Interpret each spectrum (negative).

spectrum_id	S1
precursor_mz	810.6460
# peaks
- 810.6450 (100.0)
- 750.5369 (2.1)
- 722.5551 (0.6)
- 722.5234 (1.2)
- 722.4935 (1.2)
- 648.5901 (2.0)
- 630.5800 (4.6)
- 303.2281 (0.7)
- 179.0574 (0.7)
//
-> Likely the lipid HexCer 41:2;O3 (C47H89NO9, [M-H]-). Confidence 0.82. Eluted at 1.6 min. Energy setting: 30.
Assigned peaks: m/z 179.0574 C6H11O6-; m/z 630.5800 C41H76NO3-; m/z 648.5901 C41H78NO4-; m/z 722.5551 C42H76NO8-; m/z 810.6450 precursor

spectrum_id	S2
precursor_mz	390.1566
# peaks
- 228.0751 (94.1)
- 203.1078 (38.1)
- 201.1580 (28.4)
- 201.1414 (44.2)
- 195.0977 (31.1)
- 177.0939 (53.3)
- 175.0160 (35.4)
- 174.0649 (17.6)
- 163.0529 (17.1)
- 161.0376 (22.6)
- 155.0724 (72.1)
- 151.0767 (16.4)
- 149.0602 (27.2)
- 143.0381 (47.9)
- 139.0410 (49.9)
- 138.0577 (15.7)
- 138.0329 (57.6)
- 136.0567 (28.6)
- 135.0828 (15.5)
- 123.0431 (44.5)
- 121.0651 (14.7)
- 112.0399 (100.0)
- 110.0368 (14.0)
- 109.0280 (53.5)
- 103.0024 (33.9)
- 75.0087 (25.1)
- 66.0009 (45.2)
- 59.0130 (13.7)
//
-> C20H24NO7-; most likely C20H25NO7 as [M-H]-. No structure assigned. A better scan would help confirm this. Confidence 0.87. Eluted at 1.6 min. Energy setting: 30.
Assigned peaks: m/z 59.0130 C2H3O2-; m/z 75.0087 C2H3O3-; m/z 103.0024 C3H3O4-; m/z 109.0280 C6H5O2-; m/z 112.0399 C5H6NO2-; m/z 121.0651 C8H9O-; m/z 135.0828 C9H11O-; m/z 139.0410 C7H7O3-; m/z 149.0602 C9H9O2-; m/z 151.0767 C9H11O2-; m/z 155.0724 C8H11O3-; m/z 203.1078 C13H15O2-

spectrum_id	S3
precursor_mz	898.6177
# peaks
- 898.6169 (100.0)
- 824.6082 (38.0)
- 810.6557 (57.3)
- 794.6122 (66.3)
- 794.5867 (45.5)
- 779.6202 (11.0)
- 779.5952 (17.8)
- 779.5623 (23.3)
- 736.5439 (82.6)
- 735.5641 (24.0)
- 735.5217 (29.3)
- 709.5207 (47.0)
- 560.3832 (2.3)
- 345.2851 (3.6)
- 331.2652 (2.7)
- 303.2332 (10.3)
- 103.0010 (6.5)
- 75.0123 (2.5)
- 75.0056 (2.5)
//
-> Best ion formula, uncertain: C49H89NO11P-. This ion alone may not settle the call. Eluted at 1.6 min. Energy setting: 30.

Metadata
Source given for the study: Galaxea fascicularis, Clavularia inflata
Mass spectrometer: ABI Sciex 6600 TripleTOF
Study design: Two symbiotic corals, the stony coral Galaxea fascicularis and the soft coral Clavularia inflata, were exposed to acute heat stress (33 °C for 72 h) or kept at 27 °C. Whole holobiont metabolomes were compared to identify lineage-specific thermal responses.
Treatment: control (27 °C)
Time: 72 h
Material: whole coral holobiont
Method: HILIC, negative mode
Data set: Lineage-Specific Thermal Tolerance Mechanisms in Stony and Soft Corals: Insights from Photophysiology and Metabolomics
